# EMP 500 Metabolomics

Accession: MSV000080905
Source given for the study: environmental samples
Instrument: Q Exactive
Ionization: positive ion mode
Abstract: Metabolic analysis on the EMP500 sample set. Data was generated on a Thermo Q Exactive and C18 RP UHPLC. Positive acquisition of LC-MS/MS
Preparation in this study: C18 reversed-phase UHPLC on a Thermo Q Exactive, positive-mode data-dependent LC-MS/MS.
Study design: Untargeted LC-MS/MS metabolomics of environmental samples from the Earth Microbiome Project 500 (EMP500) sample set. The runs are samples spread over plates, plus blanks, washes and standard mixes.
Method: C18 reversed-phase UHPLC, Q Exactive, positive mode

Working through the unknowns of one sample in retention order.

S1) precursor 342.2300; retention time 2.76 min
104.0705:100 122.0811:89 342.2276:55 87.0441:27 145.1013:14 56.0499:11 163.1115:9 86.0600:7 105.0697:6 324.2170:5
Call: Low-mass fragments fit 122.0811 C4H12NO3+, 105.0697 C8H9+, 104.0705 C4H10NO2+, 87.0441 C4H7O2+, 86.0600 C4H8NO+, 56.0499 C3H6N+.

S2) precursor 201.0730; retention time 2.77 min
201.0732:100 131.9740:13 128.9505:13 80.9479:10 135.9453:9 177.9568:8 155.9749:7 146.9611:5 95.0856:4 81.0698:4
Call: Reads as inorganic or metal-containing ion.

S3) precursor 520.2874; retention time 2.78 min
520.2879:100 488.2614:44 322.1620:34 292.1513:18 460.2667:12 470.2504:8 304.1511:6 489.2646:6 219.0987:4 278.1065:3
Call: Mass differences fit CH4O to 488.2614, C2H4O2 to 460.2667.

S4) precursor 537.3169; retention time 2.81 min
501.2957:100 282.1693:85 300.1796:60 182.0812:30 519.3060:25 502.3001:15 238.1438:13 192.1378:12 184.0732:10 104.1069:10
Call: Mass differences fit H2O to 519.3060, 2 H2O to 501.2957. Low-mass fragments fit 104.1069 C5H14NO+.

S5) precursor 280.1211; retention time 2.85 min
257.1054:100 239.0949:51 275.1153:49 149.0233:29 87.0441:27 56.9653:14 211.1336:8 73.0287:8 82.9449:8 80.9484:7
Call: Low-mass fragments fit 87.0441 C4H7O2+, 73.0287 C3H5O2+.

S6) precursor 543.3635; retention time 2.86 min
448.2688:100[C25H38NO6+ (C3H13NO2 lost)] 430.2588:53[C25H36NO5+] 182.0815:18[C9H12NO3+] 282.1687:15[C15H24NO4+] 449.2736:13 252.1590:11[C14H22NO3+] 300.1786:10 270.1694:8[C14H24NO4+] 444.2747:7[C26H38NO5+ (C2H13NO3 lost)] 431.2617:6
Call: Best ion formula, uncertain: C28H51N2O8+.

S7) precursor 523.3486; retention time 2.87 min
505.3386:100[C27H45N4O5+ (H2O lost)] 523.3491:61[C27H47N4O6+ precursor] 309.2282:28 447.3329:26[C25H43N4O3+ (C2H4O3 lost)] 352.2479:26[C20H34NO4+] 210.1471:23[C10H18N4O+•] 279.2167:18 250.1805:17[C15H24NO2+] 223.1556:17[C11H19N4O+] 491.3232:13[C26H43N4O5+ (CH4O lost)]
Call: Ion C27H47N4O6+, likely [M+H]+ of C27H46N4O6; structure open.

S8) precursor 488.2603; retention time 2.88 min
488.2614:100[C25H39NNaO7+ precursor] 73.0285:33[C3H5O2+] 89.0597:22 292.1496:20 133.0857:16 322.1619:13[C15H25NNaO5+] 196.1327:5[C11H18NO2+] 304.1510:4[C15H23NNaO4+] 87.0441:4[C4H7O2+] 470.2523:3[C25H37NNaO6+ (H2O lost)]
Call: Best ion formula, uncertain: C25H39NNaO7+. Another ion of the same compound would help confirm this.
